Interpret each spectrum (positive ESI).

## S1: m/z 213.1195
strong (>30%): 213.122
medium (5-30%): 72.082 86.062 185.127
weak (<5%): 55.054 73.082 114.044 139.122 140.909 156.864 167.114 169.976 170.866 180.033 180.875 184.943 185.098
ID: Mass differences fit CH2O2 to 167.114. Fragments with one fitting formula: 72.082 C4H10N+, 55.054 C4H7+. Retention time: 37 s.

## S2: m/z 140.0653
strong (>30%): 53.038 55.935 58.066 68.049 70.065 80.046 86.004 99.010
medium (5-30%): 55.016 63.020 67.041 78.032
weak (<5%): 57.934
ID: No confident match or formula. Retention time: 39 s.

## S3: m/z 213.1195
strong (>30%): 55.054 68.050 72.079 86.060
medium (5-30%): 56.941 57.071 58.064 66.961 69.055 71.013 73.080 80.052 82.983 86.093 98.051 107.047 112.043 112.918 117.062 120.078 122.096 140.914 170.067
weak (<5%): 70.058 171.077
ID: Fragments with one fitting formula: 86.060 C4H8NO+, 72.079 C4H10N+, 58.064 C3H8N+, 55.054 C4H7+. Retention time: 37 s.

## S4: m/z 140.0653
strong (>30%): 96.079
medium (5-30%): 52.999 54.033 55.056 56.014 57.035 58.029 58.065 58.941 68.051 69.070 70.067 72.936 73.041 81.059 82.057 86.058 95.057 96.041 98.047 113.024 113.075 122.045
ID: Fragments with one fitting formula: 69.070 C5H9+. Retention time: 35 s.

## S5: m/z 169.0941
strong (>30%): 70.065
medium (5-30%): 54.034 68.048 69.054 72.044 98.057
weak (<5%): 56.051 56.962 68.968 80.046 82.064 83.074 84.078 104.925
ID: Fragments with one fitting formula: 72.044 C3H6NO+, 70.065 C4H8N+. Often a marker: 70.065 (proline immonium); isomers are possible. Retention time: 38 s.

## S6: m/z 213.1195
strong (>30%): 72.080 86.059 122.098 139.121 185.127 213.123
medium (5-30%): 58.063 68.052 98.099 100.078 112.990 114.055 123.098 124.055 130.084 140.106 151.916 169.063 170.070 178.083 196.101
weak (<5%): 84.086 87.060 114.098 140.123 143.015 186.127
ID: Mass differences fit H2O + NH3 to 178.083, C2H2O3 to 139.121. Fragments with one fitting formula: 86.059 C4H8NO+, 72.080 C4H10N+. Retention time: 37 s.

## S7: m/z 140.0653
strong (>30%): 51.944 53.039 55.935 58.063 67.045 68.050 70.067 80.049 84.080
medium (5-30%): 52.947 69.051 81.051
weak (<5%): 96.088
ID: No confident match or formula. Retention time: 35 s.

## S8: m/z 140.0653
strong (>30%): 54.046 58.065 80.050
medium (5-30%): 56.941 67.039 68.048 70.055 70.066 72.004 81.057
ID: Mass differences fit C5H8 to 72.004. Retention time: 37 s.

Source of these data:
Species: Antarctic bacteria
Instrument: Agilent QTOF
Sample metadata: treatment: untreated control; medium: CGA
Dataset: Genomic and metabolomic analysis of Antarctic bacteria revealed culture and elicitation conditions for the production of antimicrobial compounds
